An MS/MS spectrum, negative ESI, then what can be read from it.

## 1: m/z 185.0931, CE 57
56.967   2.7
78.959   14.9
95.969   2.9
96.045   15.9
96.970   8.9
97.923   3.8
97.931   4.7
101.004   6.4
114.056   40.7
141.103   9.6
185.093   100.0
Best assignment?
[M-H]- of C8H14N2O3; probably Alanyl-proline, CC(N)C(=O)N1CCCC1C(=O)O or a near isomer. Confidence 0.78. Observed at 486 s.
Possible structures for C8H14N2O3 [M-H]- (probability): Alanyl-proline, CC(N)C(=O)N1CCCC1C(=O)O 78%; other 22%
Peak formulas, by exact mass: 96.045 C5H6NO-; 114.056 C5H8NO2-; 141.103 C7H13N2O-; 185.093 C8H13N2O3- (precursor)

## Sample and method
Organism or sample type: Homo sapiens
Instrument: Thermo Q Exactive HF hybrid Orbitrap
Preparation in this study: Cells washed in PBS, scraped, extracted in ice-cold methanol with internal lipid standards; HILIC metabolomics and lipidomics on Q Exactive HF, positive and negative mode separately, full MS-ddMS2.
This injection: material: A549 cells; strain: A549; treatment: mock infection (DMEM only); time: 4 days; genotype: Human
Project: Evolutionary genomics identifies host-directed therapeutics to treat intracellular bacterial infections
